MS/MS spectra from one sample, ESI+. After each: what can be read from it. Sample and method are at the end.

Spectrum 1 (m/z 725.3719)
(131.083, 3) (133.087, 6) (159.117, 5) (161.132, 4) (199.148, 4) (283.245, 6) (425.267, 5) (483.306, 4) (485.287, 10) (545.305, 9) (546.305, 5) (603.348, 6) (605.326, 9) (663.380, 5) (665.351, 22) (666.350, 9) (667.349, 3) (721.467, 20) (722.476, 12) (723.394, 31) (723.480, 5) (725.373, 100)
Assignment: Ion formula probably C35H58NaO14+. This scan alone may not settle the call. It comes off at 6.5 min.

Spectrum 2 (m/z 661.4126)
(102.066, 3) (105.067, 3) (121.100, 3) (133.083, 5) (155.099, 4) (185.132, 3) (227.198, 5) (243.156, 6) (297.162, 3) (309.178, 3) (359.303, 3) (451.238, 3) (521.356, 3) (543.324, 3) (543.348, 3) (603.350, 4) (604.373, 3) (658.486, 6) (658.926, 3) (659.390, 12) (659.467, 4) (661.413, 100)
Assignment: Ion formula probably C34H61O12+. This scan alone may not settle the call. It comes off at 6.5 min.

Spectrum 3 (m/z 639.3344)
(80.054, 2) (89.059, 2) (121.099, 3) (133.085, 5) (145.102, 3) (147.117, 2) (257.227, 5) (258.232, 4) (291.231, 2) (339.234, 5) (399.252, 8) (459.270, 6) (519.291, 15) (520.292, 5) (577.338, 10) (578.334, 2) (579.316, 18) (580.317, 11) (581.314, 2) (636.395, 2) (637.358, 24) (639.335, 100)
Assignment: Ion formula probably C31H52NaO12+. This scan alone may not settle the call. It comes off at 6.5 min.
Assigned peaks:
  639.335 = C31H52NaO12+ precursor
  459.270 = C25H40NaO6+ (loss of C6H12O6)
  399.252 = C23H36NaO4+
  291.231 = C19H31O2+
  257.227 = C19H29+
  147.117 = C11H15+
  133.085 = C6H13O3+
  89.059 = C4H9O2+

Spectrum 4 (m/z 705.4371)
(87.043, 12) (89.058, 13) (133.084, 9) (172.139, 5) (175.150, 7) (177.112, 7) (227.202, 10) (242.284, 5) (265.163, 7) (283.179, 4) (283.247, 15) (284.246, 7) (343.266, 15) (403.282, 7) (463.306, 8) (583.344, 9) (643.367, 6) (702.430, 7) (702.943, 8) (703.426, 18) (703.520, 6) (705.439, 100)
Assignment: Small ions: 87.043 C4H7O2+. It comes off at 6.5 min.

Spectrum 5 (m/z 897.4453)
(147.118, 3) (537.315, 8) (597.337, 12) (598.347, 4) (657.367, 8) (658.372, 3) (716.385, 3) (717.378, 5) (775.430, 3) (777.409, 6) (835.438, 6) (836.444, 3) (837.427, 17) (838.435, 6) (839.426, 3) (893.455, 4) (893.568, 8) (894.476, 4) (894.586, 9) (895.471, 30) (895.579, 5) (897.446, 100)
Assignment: Ion formula probably C43H70NaO18+. Another ion of the same compound would help confirm this. It comes off at 6.5 min.
Assigned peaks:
  897.446 = C43H70NaO18+ precursor
  835.438 = C42H68NaO15+ (loss of CH2O3)
  777.409 = C41H61O14+ (loss of C2H9NaO4)
  717.378 = C37H58NaO12+ (loss of C6H12O6)
  598.347 = C33H51NaO8+•
  597.337 = C33H50NaO8+
  537.315 = C31H46NaO6+

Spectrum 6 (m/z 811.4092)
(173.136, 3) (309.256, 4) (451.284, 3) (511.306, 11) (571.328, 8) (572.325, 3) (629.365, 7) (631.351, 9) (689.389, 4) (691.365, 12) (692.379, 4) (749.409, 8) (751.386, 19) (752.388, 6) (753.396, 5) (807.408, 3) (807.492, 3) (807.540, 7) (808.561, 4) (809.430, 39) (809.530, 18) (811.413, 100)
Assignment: Ion formula probably C41H63O16+. This scan alone may not settle the call. It comes off at 6.5 min.
Ranked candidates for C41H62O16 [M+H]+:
  CCOCC1C2(C)CCC3C(C)(C(OC(C)=O)C(OC(C)=O)C4(C)C3(O)CC(C)C3OC34C(=O)OC)C2C(OC(C)=O)C(OC(C)=O)C1(COC)C(C)OC(C)=O, p=0.08
  CCOCC1(C(C)OC(C)=O)C(OC(C)=O)C(OC(C)=O)C2C(C)(CCC3C2(C)C(OC(C)=O)C(OC(C)=O)C2(C)C3(O)CC(C)C3OC32C(=O)OC)C1COC, p=0.07
  something else, p=0.85
Assigned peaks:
  811.413 = C41H63O16+ precursor
  751.386 = C39H59O14+ (loss of C2H4O2)
  749.409 = C40H61O13+ (loss of CH2O3)
  692.379 = C37H56O12+•
  691.365 = C37H55O12+ (loss of C4H8O4)
  689.389 = C38H57O11+ (loss of C3H6O5)
  631.351 = C28H55O15+ (loss of C13H8O)
  629.365 = C36H53O9+ (loss of C5H10O7)
  511.306 = C31H43O6+
  451.284 = C29H39O4+
  309.256 = C23H33+

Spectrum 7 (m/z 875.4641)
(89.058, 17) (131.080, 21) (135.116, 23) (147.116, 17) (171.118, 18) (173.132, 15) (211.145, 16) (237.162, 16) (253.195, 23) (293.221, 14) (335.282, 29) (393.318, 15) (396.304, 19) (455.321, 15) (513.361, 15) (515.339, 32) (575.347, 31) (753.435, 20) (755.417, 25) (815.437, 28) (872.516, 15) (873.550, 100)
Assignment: Ion formula probably C43H71O18+. Another ion of the same compound would help confirm this. It comes off at 6.5 min.

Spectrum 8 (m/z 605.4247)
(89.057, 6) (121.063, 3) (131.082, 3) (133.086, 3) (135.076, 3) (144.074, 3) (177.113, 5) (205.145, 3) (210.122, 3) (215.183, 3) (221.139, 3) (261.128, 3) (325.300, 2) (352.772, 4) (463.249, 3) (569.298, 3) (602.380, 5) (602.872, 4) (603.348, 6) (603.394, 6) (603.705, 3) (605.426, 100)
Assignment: Ion formula probably C30H62NaO10+. It comes off at 6.5 min.

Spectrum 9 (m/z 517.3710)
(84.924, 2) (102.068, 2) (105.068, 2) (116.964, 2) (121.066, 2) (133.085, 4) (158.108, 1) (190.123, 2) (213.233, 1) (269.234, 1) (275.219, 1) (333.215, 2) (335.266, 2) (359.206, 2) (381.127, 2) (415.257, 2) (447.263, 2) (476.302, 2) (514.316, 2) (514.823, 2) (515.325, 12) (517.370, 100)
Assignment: Ion formula probably C28H53O8+. This scan alone may not settle the call. It comes off at 6.6 min.

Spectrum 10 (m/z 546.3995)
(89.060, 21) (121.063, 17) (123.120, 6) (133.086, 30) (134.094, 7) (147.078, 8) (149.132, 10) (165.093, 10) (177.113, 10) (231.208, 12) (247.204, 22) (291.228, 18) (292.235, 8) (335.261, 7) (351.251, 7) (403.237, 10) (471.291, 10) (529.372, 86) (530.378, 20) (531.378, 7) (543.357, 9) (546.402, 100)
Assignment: Tentatively CCCCCCCCCc1ccc(OCCOCCOCCOCCOCCOCCOCCO)cc1 or a related isomer (C29H52O8, [M+NH4]+). It comes off at 6.4 min.
Ranked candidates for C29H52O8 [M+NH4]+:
  CCCCCCC(C)(C)c1ccc(OCCOCCOCCOCCOCCOCCOCCO)cc1, p=0.21
  CCCCCCCCCc1ccc(OCCOCCOCCOCCOCCOCCOCCO)cc1, p=0.12
  something else, p=0.67
Assigned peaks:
  546.402 = C29H56NO8+ precursor
  529.372 = C29H53O8+ (loss of NH3)
  247.204 = C17H27O+
  149.132 = C11H17+

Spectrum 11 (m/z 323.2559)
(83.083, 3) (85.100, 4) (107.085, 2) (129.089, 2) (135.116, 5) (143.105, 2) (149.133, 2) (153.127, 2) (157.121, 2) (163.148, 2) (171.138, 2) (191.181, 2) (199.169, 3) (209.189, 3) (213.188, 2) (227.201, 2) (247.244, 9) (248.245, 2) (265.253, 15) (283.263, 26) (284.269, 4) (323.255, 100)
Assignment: Ion formula probably C18H36NaO3+. It comes off at 6.4 min.
Assigned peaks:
  323.255 = C18H36NaO3+ precursor
  283.263 = C18H35O2+ (loss of HNaO)
  265.253 = C18H33O+ (loss of H3NaO2)
  227.201 = C14H27O2+ (loss of C4H9NaO)
  209.189 = C14H25O+ (loss of C4H11NaO2)
  199.169 = C12H23O2+ (loss of C6H13NaO)
  171.138 = C10H19O2+ (loss of C8H17NaO)
  163.148 = C12H19+ (loss of C6H17NaO3)
  157.121 = C9H17O2+ (loss of C9H19NaO)
  153.127 = C10H17O+ (loss of C8H19NaO2)
  149.133 = C11H17+ (loss of C7H19NaO3)
  143.105 = C8H15O2+ (loss of C10H21NaO)
  135.116 = C10H15+ (loss of C8H21NaO3)
  107.085 = C8H11+

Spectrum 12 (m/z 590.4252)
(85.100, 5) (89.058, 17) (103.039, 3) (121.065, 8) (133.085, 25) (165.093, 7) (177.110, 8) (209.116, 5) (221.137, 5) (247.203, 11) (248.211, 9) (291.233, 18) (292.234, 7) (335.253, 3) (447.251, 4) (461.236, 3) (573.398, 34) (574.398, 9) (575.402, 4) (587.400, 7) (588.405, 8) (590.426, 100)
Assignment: Composition C31H60NO9+; not identified further. This scan alone may not settle the call. It comes off at 6.4 min.

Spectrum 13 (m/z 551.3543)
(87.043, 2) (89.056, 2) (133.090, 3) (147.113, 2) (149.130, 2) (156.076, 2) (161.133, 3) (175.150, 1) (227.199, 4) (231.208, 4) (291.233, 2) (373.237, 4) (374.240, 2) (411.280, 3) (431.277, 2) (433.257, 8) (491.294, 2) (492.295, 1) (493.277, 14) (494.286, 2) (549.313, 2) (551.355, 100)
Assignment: Ion formula probably C29H52NaO8+. Another ion of the same compound would help confirm this. It comes off at 6.4 min.
Assigned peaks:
  551.355 = C29H52NaO8+ precursor
  494.286 = C25H43NaO8+•
  493.277 = C25H42NaO8+ (loss of C4H10)
  491.294 = C26H44NaO7+ (loss of C3H8O)
  433.257 = C23H38NaO6+ (loss of C6H14O2)
  291.233 = C19H31O2+
  227.199 = C14H27O2+
  161.133 = C12H17+
  87.043 = C4H7O2+

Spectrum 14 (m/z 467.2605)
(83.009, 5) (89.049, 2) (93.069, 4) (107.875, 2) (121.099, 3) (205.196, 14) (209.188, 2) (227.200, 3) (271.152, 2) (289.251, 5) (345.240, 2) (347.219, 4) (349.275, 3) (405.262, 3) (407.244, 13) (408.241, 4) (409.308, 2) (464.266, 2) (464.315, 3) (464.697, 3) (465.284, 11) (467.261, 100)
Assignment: Ion formula probably C23H40NaO8+. It comes off at 6.5 min.
Assigned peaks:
  467.261 = C23H40NaO8+ precursor
  407.244 = C23H35O6+ (loss of H5NaO2)
  405.262 = C22H38NaO5+ (loss of CH2O3)
  227.200 = C14H27O2+
  209.188 = C12H26NaO+
  205.196 = C15H25+
  83.009 = C2H4NaO2+

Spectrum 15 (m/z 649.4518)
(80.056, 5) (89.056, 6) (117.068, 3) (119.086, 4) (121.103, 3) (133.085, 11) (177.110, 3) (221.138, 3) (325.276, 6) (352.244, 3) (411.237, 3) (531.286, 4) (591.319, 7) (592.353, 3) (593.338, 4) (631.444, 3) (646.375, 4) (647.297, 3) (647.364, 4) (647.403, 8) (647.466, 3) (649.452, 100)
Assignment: Ion formula probably C32H66NaO11+. This scan alone may not settle the call. It comes off at 6.5 min.

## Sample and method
Sample origin: Homo sapiens
Acquired on: maXis
Study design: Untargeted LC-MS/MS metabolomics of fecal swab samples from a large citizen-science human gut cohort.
Material: feces
Extract: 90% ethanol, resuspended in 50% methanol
Clinical group: healthy
Project: AmericanGut3K dataset
Keywords: Fecal
MassIVE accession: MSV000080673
